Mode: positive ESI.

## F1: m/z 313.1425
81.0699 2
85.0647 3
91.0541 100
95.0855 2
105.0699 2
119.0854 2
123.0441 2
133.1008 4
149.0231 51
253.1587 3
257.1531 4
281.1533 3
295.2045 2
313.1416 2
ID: Fragments with one fitting formula: 91.0541 C7H7+. Often a marker: 91.0541 (benzyl or tropylium); isomers are possible. No formula scored well. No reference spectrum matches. Observed at 10.5 min.

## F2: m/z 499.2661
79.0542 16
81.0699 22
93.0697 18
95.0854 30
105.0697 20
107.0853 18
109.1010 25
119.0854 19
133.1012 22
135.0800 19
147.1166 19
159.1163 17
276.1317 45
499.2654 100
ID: Fragments with one fitting formula: 159.1163 C12H15+, 147.1166 C11H15+, 119.0854 C9H11+, 109.1010 C8H13+, 107.0853 C8H11+, 105.0697 C8H9+, 95.0854 C7H11+, 93.0697 C7H9+, 81.0699 C6H9+, 79.0542 C6H7+. No formula scored well. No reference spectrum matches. Observed at 10.5 min.

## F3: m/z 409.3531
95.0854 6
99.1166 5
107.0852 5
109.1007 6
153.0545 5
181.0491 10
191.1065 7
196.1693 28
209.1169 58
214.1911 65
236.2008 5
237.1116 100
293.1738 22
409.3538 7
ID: Fragments with one fitting formula: 153.0545 C8H9O3+, 109.1007 C8H13+, 107.0852 C8H11+, 99.1166 C7H15+, 95.0854 C7H11+. No formula scored well. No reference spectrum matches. Observed at 10.5 min.

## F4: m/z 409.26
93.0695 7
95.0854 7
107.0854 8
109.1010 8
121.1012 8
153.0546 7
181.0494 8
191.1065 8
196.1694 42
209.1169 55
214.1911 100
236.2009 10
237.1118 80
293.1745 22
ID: Fragments with one fitting formula: 153.0546 C8H9O3+, 121.1012 C9H13+, 109.1010 C8H13+, 107.0854 C8H11+, 95.0854 C7H11+, 93.0695 C7H9+. No formula scored well. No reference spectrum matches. Observed at 10.5 min.

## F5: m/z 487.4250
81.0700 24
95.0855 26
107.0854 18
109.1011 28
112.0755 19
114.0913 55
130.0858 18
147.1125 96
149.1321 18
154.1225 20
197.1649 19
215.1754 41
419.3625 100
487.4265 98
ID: Fragments with one fitting formula: 154.1225 C9H16NO+, 149.1321 C11H17+, 147.1125 C6H15N2O2+, 130.0858 C6H12NO2+, 114.0913 C6H12NO+, 112.0755 C6H10NO+, 109.1011 C8H13+, 107.0854 C8H11+, 95.0855 C7H11+, 81.0700 C6H9+. No formula scored well. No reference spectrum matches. Observed at 10.6 min.

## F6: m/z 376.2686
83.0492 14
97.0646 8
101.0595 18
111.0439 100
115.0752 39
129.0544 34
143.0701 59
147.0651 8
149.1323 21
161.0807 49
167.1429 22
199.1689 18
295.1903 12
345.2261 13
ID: Fragments with one fitting formula: 167.1429 C11H19O+, 161.0807 C7H13O4+, 149.1323 C11H17+, 147.0651 C6H11O4+, 143.0701 C7H11O3+, 129.0544 C6H9O3+, 115.0752 C6H11O2+, 111.0439 C6H7O2+, 101.0595 C5H9O2+, 97.0646 C6H9O+, 83.0492 C5H7O+. No formula scored well. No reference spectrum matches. Observed at 10.6 min.

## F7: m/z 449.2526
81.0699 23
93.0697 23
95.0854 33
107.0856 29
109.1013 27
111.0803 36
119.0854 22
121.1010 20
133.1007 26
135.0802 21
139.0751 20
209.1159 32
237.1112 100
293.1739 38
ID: Fragments with one fitting formula: 135.0802 C9H11O+, 121.1010 C9H13+, 119.0854 C9H11+, 111.0803 C7H11O+, 109.1013 C8H13+, 107.0856 C8H11+, 95.0854 C7H11+, 93.0697 C7H9+, 81.0699 C6H9+. No formula scored well. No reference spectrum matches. Observed at 10.6 min.

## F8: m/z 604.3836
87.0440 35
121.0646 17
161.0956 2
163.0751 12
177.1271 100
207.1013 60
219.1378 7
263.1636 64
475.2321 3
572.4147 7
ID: Fragments with one fitting formula: 121.0646 C8H9O+, 87.0440 C4H7O2+. No formula scored well. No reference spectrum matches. Observed at 10.6 min.

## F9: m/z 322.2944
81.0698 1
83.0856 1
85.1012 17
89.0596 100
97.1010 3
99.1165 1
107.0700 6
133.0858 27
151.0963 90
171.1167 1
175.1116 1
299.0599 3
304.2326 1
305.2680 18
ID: Fragments with one fitting formula: 151.0963 C6H15O4+, 107.0700 C4H11O3+, 89.0596 C4H9O2+, 85.1012 C6H13+. Often a marker: 89.0596 (polyethylene glycol unit); isomers are possible. No formula scored well. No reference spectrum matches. Observed at 10.7 min.

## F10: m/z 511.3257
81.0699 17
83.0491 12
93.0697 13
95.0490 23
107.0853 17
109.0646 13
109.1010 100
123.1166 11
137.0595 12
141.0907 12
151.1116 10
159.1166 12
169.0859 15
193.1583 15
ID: Fragments with one fitting formula: 159.1166 C12H15+, 151.1116 C10H15O+, 141.0907 C8H13O2+, 123.1166 C9H15+, 109.1010 C8H13+, 109.0646 C7H9O+, 107.0853 C8H11+, 95.0490 C6H7O+, 93.0697 C7H9+, 83.0491 C5H7O+, 81.0699 C6H9+. No formula scored well. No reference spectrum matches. Observed at 10.7 min.

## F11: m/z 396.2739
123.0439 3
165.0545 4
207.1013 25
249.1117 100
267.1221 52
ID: No formula scored well. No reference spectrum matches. Observed at 10.7 min.

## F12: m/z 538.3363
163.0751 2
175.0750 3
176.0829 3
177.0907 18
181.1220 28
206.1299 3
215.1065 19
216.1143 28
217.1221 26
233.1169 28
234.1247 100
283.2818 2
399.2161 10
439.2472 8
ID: No formula scored well. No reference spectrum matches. Observed at 10.7 min.

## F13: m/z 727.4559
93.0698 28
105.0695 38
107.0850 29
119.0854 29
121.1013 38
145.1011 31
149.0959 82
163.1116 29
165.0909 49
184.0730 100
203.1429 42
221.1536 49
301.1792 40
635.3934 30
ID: Fragments with one fitting formula: 163.1116 C11H15O+, 149.0959 C10H13O+, 121.1013 C9H13+, 119.0854 C9H11+, 107.0850 C8H11+, 105.0695 C8H9+, 93.0698 C7H9+. No formula scored well. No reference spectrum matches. Observed at 10.7 min.

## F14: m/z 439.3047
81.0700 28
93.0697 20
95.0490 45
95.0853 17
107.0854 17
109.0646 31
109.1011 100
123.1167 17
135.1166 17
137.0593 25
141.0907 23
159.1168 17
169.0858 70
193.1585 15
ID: Fragments with one fitting formula: 159.1168 C12H15+, 141.0907 C8H13O2+, 135.1166 C10H15+, 123.1167 C9H15+, 109.1011 C8H13+, 109.0646 C7H9O+, 107.0854 C8H11+, 95.0853 C7H11+, 95.0490 C6H7O+, 93.0697 C7H9+, 81.0700 C6H9+. No formula scored well. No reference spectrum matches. Observed at 10.7 min.

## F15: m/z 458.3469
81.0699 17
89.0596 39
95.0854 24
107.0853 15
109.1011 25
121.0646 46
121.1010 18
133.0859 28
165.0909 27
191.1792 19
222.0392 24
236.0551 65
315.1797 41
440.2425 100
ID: Fragments with one fitting formula: 121.1010 C9H13+, 121.0646 C8H9O+, 109.1011 C8H13+, 107.0853 C8H11+, 95.0854 C7H11+, 89.0596 C4H9O2+, 81.0699 C6H9+. Often a marker: 89.0596 (polyethylene glycol unit); isomers are possible. No formula scored well. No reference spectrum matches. Observed at 10.8 min.

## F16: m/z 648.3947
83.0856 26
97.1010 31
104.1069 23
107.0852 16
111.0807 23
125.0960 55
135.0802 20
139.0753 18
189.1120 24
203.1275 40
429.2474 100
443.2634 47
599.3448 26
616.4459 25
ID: Fragments with one fitting formula: 135.0802 C9H11O+, 125.0960 C8H13O+, 111.0807 C7H11O+, 107.0852 C8H11+, 104.1069 C5H14NO+, 97.1010 C7H13+, 83.0856 C6H11+. Often a marker: 104.1069 (choline); isomers are possible. No formula scored well. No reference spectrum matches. Observed at 10.8 min.

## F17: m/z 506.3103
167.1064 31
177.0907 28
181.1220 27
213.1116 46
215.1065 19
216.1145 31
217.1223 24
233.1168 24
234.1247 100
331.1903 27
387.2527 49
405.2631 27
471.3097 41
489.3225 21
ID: No formula scored well. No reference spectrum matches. Observed at 10.8 min.

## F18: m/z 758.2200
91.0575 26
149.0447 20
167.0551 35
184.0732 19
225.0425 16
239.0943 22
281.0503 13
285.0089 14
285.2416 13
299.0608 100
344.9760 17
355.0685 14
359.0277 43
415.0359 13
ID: No formula scored well. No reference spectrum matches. Observed at 10.8 min.

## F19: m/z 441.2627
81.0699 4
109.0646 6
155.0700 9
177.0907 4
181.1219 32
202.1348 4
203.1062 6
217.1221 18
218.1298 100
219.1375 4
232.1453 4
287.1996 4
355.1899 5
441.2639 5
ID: Fragments with one fitting formula: 155.0700 C8H11O3+, 109.0646 C7H9O+. No formula scored well. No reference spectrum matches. Observed at 10.8 min.

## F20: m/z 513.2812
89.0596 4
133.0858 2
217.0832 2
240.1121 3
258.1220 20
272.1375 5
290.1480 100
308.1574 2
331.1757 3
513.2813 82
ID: No formula scored well. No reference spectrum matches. Observed at 10.8 min.

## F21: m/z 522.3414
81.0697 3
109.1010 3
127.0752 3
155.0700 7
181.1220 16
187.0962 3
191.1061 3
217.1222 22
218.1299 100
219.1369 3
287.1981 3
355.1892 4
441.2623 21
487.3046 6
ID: Fragments with one fitting formula: 155.0700 C8H11O3+. No formula scored well. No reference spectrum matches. Observed at 10.8 min.

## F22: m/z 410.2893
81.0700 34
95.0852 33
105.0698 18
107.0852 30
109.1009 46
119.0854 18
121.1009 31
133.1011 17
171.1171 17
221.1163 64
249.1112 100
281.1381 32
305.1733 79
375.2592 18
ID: Fragments with one fitting formula: 171.1171 C13H15+, 121.1009 C9H13+, 119.0854 C9H11+, 109.1009 C8H13+, 107.0852 C8H11+, 105.0698 C8H9+, 95.0852 C7H11+, 81.0700 C6H9+. No formula scored well. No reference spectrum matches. Observed at 10.8 min.

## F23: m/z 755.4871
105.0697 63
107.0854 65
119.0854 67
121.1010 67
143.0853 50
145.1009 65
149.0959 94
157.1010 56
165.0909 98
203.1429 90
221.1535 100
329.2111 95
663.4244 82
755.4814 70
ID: Fragments with one fitting formula: 157.1010 C12H13+, 149.0959 C10H13O+, 143.0853 C11H11+, 121.1010 C9H13+, 119.0854 C9H11+, 107.0854 C8H11+, 105.0697 C8H9+. No formula scored well. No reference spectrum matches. Observed at 10.9 min.

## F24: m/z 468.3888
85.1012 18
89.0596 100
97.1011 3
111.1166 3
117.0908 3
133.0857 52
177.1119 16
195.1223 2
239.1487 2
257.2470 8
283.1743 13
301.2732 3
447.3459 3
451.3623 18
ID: Fragments with one fitting formula: 89.0596 C4H9O2+, 85.1012 C6H13+. Often a marker: 89.0596 (polyethylene glycol unit); isomers are possible. No formula scored well. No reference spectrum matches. Observed at 10.9 min.

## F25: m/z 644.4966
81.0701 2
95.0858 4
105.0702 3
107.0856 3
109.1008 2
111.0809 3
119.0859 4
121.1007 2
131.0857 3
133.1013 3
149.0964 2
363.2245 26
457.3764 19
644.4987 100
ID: Fragments with one fitting formula: 149.0964 C10H13O+, 131.0857 C10H11+, 121.1007 C9H13+, 119.0859 C9H11+, 111.0809 C7H11O+, 109.1008 C8H13+, 107.0856 C8H11+, 105.0702 C8H9+, 95.0858 C7H11+, 81.0701 C6H9+. No formula scored well. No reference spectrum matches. Observed at 10.9 min.

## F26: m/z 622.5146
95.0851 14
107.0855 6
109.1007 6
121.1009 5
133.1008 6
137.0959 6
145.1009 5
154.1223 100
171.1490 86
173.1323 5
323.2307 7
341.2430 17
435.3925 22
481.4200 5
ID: Fragments with one fitting formula: 171.1490 C9H19N2O+, 154.1223 C9H16NO+, 137.0959 C9H13O+, 121.1009 C9H13+, 109.1007 C8H13+, 107.0855 C8H11+, 95.0851 C7H11+. No formula scored well. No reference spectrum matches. Observed at 10.9 min.

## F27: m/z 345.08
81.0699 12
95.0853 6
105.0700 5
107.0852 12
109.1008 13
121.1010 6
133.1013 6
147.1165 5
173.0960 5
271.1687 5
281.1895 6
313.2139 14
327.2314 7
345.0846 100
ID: Fragments with one fitting formula: 121.1010 C9H13+, 109.1008 C8H13+, 107.0852 C8H11+, 105.0700 C8H9+, 95.0853 C7H11+, 81.0699 C6H9+. No formula scored well. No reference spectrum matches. Observed at 10.9 min.

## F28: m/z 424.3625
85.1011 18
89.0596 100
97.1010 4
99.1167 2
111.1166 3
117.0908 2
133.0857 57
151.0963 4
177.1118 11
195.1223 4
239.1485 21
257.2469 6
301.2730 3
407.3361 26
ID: Fragments with one fitting formula: 89.0596 C4H9O2+, 85.1011 C6H13+. Often a marker: 89.0596 (polyethylene glycol unit); isomers are possible. No formula scored well. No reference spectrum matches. Observed at 10.9 min.

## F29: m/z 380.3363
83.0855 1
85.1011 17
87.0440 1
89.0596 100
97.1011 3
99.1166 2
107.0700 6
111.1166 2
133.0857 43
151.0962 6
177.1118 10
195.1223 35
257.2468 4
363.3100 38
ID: Fragments with one fitting formula: 107.0700 C4H11O3+, 89.0596 C4H9O2+, 85.1011 C6H13+. Often a marker: 89.0596 (polyethylene glycol unit); isomers are possible. No formula scored well. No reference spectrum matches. Observed at 10.9 min.
